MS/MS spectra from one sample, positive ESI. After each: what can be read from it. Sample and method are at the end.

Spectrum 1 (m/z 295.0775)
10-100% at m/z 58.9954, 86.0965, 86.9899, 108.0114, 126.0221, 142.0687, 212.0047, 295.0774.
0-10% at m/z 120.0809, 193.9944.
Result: Likely formula C10H18N2O4S2 ([M+H]+, ion C10H19N2O4S2+). (p = 0.81). tR 124 s.
Annotated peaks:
- 58.9954 = C2H3S+
- 86.0965 = C5H12N+
- 86.9899 = C3H3OS+
- 108.0114 = C2H6NO2S+
- 120.0809 = C8H10N+
- 126.0221 = C2H8NO3S+
- 142.0687 = C7H12NS+
- 193.9944 = C5H8NO3S2+
- 212.0047 = C5H10NO4S2+
- 295.0774 = C10H19N2O4S2+ (precursor)
Ranked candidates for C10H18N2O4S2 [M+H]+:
- CCC(C)C1=NC(C(=O)NCCS(=O)(=O)O)CS1 (0.48)
- other (0.52)

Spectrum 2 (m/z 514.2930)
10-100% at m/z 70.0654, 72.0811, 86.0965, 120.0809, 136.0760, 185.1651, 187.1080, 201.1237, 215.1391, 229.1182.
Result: By mass alone: 120.0809 C8H10N+, 86.0965 C5H12N+, 72.0811 C4H10N+, 70.0654 C4H8N+. No formula scored well. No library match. tR 125 s.

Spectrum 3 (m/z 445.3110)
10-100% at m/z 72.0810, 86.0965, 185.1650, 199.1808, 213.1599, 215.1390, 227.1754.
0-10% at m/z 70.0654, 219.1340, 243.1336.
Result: By mass alone: 86.0965 C5H12N+, 72.0810 C4H10N+, 70.0654 C4H8N+. No formula scored well. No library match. tR 126 s.

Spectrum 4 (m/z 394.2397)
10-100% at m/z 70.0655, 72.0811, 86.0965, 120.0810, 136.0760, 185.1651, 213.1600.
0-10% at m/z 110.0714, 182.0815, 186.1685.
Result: By mass alone: 120.0810 C8H10N+, 86.0965 C5H12N+, 72.0811 C4H10N+, 70.0655 C4H8N+. No formula scored well. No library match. tR 128 s.

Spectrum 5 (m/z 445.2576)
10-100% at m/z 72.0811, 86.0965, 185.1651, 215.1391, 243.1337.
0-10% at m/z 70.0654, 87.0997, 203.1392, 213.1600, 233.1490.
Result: By mass alone: 86.0965 C5H12N+, 72.0811 C4H10N+, 70.0654 C4H8N+. No formula scored well. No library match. tR 129 s.

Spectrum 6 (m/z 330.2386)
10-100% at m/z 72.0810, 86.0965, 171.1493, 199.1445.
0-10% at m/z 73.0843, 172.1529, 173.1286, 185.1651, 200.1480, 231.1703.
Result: Likely formula C16H31N3O4 ([M+H]+, ion C16H32N3O4+). (p = 0.99). tR 129 s.
Annotated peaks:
- 72.0810 = C4H10N+
- 86.0965 = C5H12N+
- 171.1493 = C9H19N2O+
- 173.1286 = C8H17N2O2+
- 185.1651 = C10H21N2O+
- 199.1445 = C10H19N2O2+
- 231.1703 = C11H23N2O3+
Ranked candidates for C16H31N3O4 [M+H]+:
- Val-Val-Leu, CC(C)CC(NC(=O)C(NC(=O)C(N)C(C)C)C(C)C)C(=O)O (0.29)
- Val-Val-Ile, CCC(C)C(NC(=O)C(NC(=O)C(N)C(C)C)C(C)C)C(=O)O (0.18)
- other (0.53)

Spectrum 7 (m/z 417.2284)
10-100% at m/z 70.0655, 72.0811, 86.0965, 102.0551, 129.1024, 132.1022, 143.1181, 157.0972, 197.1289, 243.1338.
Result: By mass alone: 102.0551 C4H8NO2+, 86.0965 C5H12N+, 72.0811 C4H10N+, 70.0655 C4H8N+. No formula scored well. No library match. tR 131 s.

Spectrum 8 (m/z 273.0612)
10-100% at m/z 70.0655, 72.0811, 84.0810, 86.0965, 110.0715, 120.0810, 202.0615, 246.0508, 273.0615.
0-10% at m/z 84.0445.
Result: Reads as metal adduct ion. (p = 0.66). tR 131 s.

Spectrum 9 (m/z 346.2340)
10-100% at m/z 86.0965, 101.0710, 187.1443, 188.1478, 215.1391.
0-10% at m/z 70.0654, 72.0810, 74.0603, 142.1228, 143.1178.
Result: Tentatively Thr-Leu-Ile, CCC(C)C(NC(=O)C(CC(C)C)NC(=O)C(N)C(C)O)C(=O)O or a related isomer (C16H31N3O5, [M+H]+). (p = 0.52). tR 132 s.
Annotated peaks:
- 74.0603 = C3H8NO+
- 86.0965 = C5H12N+
- 101.0710 = C4H9N2O+
- 142.1228 = C8H16NO+
- 143.1178 = C7H15N2O+
- 187.1443 = C9H19N2O2+
- 215.1391 = C10H19N2O3+
Ranked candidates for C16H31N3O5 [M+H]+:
- Thr-Ile-Ile, CCC(C)C(NC(=O)C(NC(=O)C(N)C(C)O)C(C)CC)C(=O)O (0.13)
- Thr-Ile-Leu, CCC(C)C(NC(=O)C(N)C(C)O)C(=O)NC(CC(C)C)C(=O)O (0.07)
- Thr-Leu-Ile, CCC(C)C(NC(=O)C(CC(C)C)NC(=O)C(N)C(C)O)C(=O)O (0.05)
- other (0.75)

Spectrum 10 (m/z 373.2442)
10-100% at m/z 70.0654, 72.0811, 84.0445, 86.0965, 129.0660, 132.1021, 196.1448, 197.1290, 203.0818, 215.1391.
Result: Tentatively Gln-Leu-Ile, CCC(C)C(NC(=O)C(CC(C)C)NC(=O)C(N)CCC(N)=O)C(=O)O or a related isomer (C17H32N4O5, [M+H]+). (p = 0.51). tR 132 s.
Annotated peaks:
- 70.0654 = C4H8N+
- 72.0811 = C4H10N+
- 84.0445 = C4H6NO+
- 86.0965 = C5H12N+
- 129.0660 = C5H9N2O2+
- 132.1021 = C6H14NO2+
- 196.1448 = C10H18N3O+
- 197.1290 = C10H17N2O2+
- 203.0818 = C11H11N2O2+
- 215.1391 = C10H19N2O3+

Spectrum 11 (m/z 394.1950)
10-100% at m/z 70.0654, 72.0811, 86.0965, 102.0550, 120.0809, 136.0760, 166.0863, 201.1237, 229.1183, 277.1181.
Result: Tentatively Val-Glu-Phe, CC(C)C(N)C(=O)NC(CCC(=O)O)C(=O)NC(Cc1ccccc1)C(=O)O or a related isomer (C19H27N3O6, [M+H]+). (p = 0.69). tR 133 s.
Annotated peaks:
- 70.0654 = C4H8N+
- 72.0811 = C4H10N+
- 86.0965 = C5H12N+
- 102.0550 = C4H8NO2+
- 120.0809 = C8H10N+
- 136.0760 = C8H10NO+
- 166.0863 = C9H12NO2+
- 201.1237 = C9H17N2O3+
- 229.1183 = C10H17N2O4+
- 277.1181 = C14H17N2O4+
Ranked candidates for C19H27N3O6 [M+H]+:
- Val-Glu-Phe, CC(C)C(N)C(=O)NC(CCC(=O)O)C(=O)NC(Cc1ccccc1)C(=O)O (0.69)
- other (0.31)

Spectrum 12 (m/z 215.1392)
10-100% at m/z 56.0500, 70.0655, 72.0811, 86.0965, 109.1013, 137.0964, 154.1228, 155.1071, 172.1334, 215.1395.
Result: Likely formula C10H18N2O3 ([M+H]+, ion C10H19N2O3+). A better scan would help confirm this. (p = 0.82). tR 134 s.
Annotated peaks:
- 56.0500 = C3H6N+
- 70.0655 = C4H8N+
- 72.0811 = C4H10N+
- 86.0965 = C5H12N+
- 109.1013 = C8H13+
- 137.0964 = C9H13O+
- 154.1228 = C9H16NO+
- 155.1071 = C9H15O2+
- 172.1334 = C9H18NO2+
- 215.1395 = C10H19N2O3+ (precursor)
Ranked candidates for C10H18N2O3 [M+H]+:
- Dethiobiotin, CC1NC(=O)NC1CCCCCC(=O)O (0.43)
- other (0.57)

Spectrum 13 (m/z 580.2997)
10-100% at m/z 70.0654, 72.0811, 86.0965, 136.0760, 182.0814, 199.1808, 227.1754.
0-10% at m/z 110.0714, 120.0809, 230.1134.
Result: By mass alone: 120.0809 C8H10N+, 86.0965 C5H12N+, 72.0811 C4H10N+, 70.0654 C4H8N+. No formula scored well. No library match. tR 135 s.

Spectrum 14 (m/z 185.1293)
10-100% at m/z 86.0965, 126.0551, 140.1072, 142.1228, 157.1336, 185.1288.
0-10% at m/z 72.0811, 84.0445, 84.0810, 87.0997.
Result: Ion formula probably C9H17N2O2+. (p = 0.67). tR 135 s.
Annotated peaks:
- 72.0811 = C4H10N+
- 84.0445 = C4H6NO+
- 84.0810 = C5H10N+
- 86.0965 = C5H12N+
- 126.0551 = C6H8NO2+
- 140.1072 = C8H14NO+
- 142.1228 = C8H16NO+
- 157.1336 = C8H17N2O+
- 185.1288 = C9H17N2O2+ (precursor)
Ranked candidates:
- Leu-ala, CC(C)CC(N)C(=O)NC(C)C(=O)O as [M+H-H2O]+ (0.07)
- 3-methyl-6-(2-methylpropyl)piperazine-2,5-dione, CC(C)CC1NC(=O)C(C)NC1=O as [M+H]+ (0.05)
- other (0.88)

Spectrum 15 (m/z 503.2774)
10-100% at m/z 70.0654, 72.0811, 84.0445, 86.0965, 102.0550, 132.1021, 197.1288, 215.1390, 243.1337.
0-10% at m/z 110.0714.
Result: By mass alone: 102.0550 C4H8NO2+, 86.0965 C5H12N+, 84.0445 C4H6NO+, 72.0811 C4H10N+, 70.0654 C4H8N+. No formula scored well. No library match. tR 135 s.

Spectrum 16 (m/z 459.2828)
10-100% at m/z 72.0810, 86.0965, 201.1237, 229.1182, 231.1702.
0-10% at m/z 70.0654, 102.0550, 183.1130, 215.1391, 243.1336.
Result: Ion formula probably C21H39N4O7+. (p = 0.70). tR 136 s.
Annotated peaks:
- 70.0654 = C4H8N+
- 72.0810 = C4H10N+
- 86.0965 = C5H12N+
- 102.0550 = C4H8NO2+
- 183.1130 = C9H15N2O2+
- 201.1237 = C9H17N2O3+
- 215.1391 = C10H19N2O3+
- 229.1182 = C10H17N2O4+
- 231.1702 = C11H23N2O3+
- 243.1336 = C11H19N2O4+

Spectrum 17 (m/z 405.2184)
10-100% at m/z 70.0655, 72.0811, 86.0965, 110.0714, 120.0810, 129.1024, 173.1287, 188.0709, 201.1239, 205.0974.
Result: By mass alone: 120.0810 C8H10N+, 86.0965 C5H12N+, 72.0811 C4H10N+, 70.0655 C4H8N+. Formula candidates: C25H29N2O3+ (score 0.11, explains 95%). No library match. tR 139 s.

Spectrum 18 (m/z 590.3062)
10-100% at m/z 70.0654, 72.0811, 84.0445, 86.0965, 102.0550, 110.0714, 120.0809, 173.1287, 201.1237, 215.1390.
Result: Likely formula C25H43N5O11 ([M+H]+, ion C25H44N5O11+). A better scan would help confirm this. (p = 0.84). tR 142 s.
Annotated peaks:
- 70.0654 = C4H8N+
- 72.0811 = C4H10N+
- 84.0445 = C4H6NO+
- 86.0965 = C5H12N+
- 102.0550 = C4H8NO2+
- 110.0714 = C5H8N3+
- 120.0809 = C8H10N+
- 173.1287 = C8H17N2O2+
- 201.1237 = C9H17N2O3+
- 215.1390 = C10H19N2O3+

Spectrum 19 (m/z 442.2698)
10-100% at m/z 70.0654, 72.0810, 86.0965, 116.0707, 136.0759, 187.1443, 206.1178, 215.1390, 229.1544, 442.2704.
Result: Likely formula C25H35N3O4 ([M+H]+, ion C25H36N3O4+). Class: Phenols. A better scan would help confirm this. (p = 0.79). tR 144 s.
Annotated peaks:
- 70.0654 = C4H8N+
- 72.0810 = C4H10N+
- 86.0965 = C5H12N+
- 116.0707 = C5H10NO2+
- 136.0759 = C8H10NO+
- 187.1443 = C9H19N2O2+
- 206.1178 = C12H16NO2+
- 215.1390 = C10H19N2O3+
- 229.1544 = C11H21N2O3+
- 442.2704 = C25H36N3O4+ (precursor)
Ranked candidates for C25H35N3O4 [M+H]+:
- NCCCCN(CCCNC(=O)CCc1ccc(O)cc1)C(=O)CCc1ccc(O)cc1 (in silico) (0.08)
- O=C(CCc1ccc(O)cc1)NCCCCNCCCNC(=O)CCc1ccc(O)cc1 (in silico) (0.05)
- other (0.87)

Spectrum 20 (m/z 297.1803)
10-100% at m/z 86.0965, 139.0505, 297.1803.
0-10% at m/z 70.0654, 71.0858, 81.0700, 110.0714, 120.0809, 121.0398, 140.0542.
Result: Ion formula probably C15H25N2O4+. This ion alone may not settle the call. (p = 0.84). tR 145 s.
Annotated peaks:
- 70.0654 = C4H8N+
- 81.0700 = C6H9+
- 86.0965 = C5H12N+
- 120.0809 = C8H10N+
- 121.0398 = C6H5N2O+
- 139.0505 = C6H7N2O2+
- 297.1803 = C15H25N2O4+ (precursor)

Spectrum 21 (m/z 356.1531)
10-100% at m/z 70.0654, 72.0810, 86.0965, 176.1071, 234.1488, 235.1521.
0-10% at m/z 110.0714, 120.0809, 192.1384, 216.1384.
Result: By mass alone: 120.0809 C8H10N+, 86.0965 C5H12N+, 72.0810 C4H10N+, 70.0654 C4H8N+. Formula candidates: C17H26NO5S+ (score 0.35, explains 90%). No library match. tR 145 s.

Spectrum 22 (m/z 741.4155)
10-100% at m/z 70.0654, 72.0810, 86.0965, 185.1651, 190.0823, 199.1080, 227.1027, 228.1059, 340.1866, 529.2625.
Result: Likely formula C33H56N8O11 ([M+H]+, ion C33H57N8O11+). (p = 0.75). tR 145 s.
Annotated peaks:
- 70.0654 = C4H8N+
- 72.0810 = C4H10N+
- 86.0965 = C5H12N+
- 185.1651 = C10H21N2O+
- 199.1080 = C9H15N2O3+

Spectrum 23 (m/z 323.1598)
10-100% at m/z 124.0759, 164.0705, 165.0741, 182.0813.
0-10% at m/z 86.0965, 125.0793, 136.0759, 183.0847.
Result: Ion formula probably C16H23N2O5+. (p = 0.51). tR 145 s.
Annotated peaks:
- 124.0759 = C7H10NO+
- 136.0759 = C8H10NO+
- 164.0705 = C9H10NO2+
- 182.0813 = C9H12NO3+

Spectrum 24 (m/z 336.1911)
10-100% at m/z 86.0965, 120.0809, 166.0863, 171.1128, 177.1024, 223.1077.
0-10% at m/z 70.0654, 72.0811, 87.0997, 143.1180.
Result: Tentatively Ile-Gly-Phe, CCC(C)C(N)C(=O)NCC(=O)NC(Cc1ccccc1)C(=O)O or a related isomer (C17H25N3O4, [M+H]+). (p = 0.60). tR 146 s.
Annotated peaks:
- 70.0654 = C4H8N+
- 72.0811 = C4H10N+
- 86.0965 = C5H12N+
- 120.0809 = C8H10N+
- 143.1180 = C7H15N2O+
- 166.0863 = C9H12NO2+
- 171.1128 = C8H15N2O2+
- 177.1024 = C10H13N2O+
- 223.1077 = C11H15N2O3+
Ranked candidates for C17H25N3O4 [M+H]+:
- Ile-Gly-Phe, CCC(C)C(N)C(=O)NCC(=O)NC(Cc1ccccc1)C(=O)O (0.60)
- Leu-Gly-Phe, CC(C)CC(N)C(=O)NCC(=O)NC(Cc1ccccc1)C(=O)O (0.15)
- other (0.25)

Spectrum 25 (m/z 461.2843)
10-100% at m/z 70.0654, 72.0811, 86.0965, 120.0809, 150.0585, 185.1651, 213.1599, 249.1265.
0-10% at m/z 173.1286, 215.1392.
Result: By mass alone: 120.0809 C8H10N+, 86.0965 C5H12N+, 72.0811 C4H10N+, 70.0654 C4H8N+. Formula candidates: C26H41N2O3S+ (score 0.11, explains 88%); C22H41N2O8+ (score 0.10, explains 82%). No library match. tR 147 s.

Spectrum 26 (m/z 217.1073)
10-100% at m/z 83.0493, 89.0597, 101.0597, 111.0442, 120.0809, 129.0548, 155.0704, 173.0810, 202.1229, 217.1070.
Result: Formula candidates: C10H17O5+ (score 0.81, explains 69%). Top candidate: [M+H]+ of C10H16O5. Under C10H17O5+: peaks explained: 173.0810 C8H13O4+, 155.0704 C8H11O3+, 129.0548 C6H9O3+, 111.0442 C6H7O2+, 101.0597 C5H9O2+, 89.0597 C4H9O2+, 83.0493 C5H7O+. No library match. tR 147 s.

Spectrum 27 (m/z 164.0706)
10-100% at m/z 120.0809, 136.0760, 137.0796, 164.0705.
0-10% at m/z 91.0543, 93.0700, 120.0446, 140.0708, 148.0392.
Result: Tentatively Tyrosine, NC(Cc1ccc(O)cc1)C(=O)O or a related isomer (C9H11NO3, [M+H-H2O]+). A better scan would help confirm this. (p = 0.54). tR 147 s.
Annotated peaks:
- 120.0809 = C8H10N+
- 136.0760 = C8H10NO+
- 164.0705 = C9H10NO2+ (precursor)

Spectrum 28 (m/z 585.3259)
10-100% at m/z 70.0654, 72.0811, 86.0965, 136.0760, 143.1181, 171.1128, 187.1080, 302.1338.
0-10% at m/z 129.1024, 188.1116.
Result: Likely formula C26H44N6O9 ([M+H]+, ion C26H45N6O9+). A better scan would help confirm this. (p = 0.78). tR 147 s.
Annotated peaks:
- 70.0654 = C4H8N+
- 72.0811 = C4H10N+
- 86.0965 = C5H12N+
- 129.1024 = C6H13N2O+
- 136.0760 = C8H10NO+
- 143.1181 = C7H15N2O+
- 171.1128 = C8H15N2O2+
- 187.1080 = C8H15N2O3+
- 302.1338 = C12H20N3O6+
Ranked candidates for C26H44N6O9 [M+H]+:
- CC(C)CC(NC(=O)C1CCCN1C(=O)C(N)CCC(N)=O)C(=O)NC(CCC(=O)O)C(=O)NC(C(=O)O)C(C)C (in silico) (0.10)
- other (0.90)

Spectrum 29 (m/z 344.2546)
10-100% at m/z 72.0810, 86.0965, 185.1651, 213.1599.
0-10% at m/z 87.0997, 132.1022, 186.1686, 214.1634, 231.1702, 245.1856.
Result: Tentatively Val-Leu-Ile, CCC(C)C(NC(=O)C(CC(C)C)NC(=O)C(N)C(C)C)C(=O)O or a related isomer (C17H33N3O4, [M+H]+). Class: Polypeptides. (p = 0.52). tR 148 s.
Annotated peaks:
- 72.0810 = C4H10N+
- 86.0965 = C5H12N+
- 185.1651 = C10H21N2O+
- 213.1599 = C11H21N2O2+
- 231.1702 = C11H23N2O3+
- 245.1856 = C12H25N2O3+
Ranked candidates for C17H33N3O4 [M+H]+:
- Val-Ile-Ile, CCC(C)C(NC(=O)C(NC(=O)C(N)C(C)C)C(C)CC)C(=O)O (0.06)
- Val-Ile-Leu, CCC(C)C(NC(=O)C(N)C(C)C)C(=O)NC(CC(C)C)C(=O)O (0.04)
- Val-Leu-Ile, CCC(C)C(NC(=O)C(CC(C)C)NC(=O)C(N)C(C)C)C(=O)O (0.03)
- other (0.87)

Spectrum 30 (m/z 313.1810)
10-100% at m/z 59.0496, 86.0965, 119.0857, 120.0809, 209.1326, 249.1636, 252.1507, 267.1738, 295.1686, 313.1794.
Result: By mass alone: 120.0809 C8H10N+, 119.0857 C9H11+, 86.0965 C5H12N+, 59.0496 C3H7O+. No formula scored well. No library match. tR 149 s.

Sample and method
Organism or sample type: Mus musculus
Acquired on: Q-Exactive
Study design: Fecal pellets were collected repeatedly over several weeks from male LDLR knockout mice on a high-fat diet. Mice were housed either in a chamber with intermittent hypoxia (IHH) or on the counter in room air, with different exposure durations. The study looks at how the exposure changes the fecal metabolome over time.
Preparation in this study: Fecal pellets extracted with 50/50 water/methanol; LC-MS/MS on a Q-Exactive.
Genotype: LDLR knockout
Setting: On counter
Cage: 8
Latitude and longitude as deposited: 32.84 N, 117.26 W
Time: collection 3
Dose: 6 weeks
Treatment: room air control
Extract: 50/50 water/methanol
Material: feces
Medium: high-fat diet
Title: Mouse Fecal Metabolites
Accession: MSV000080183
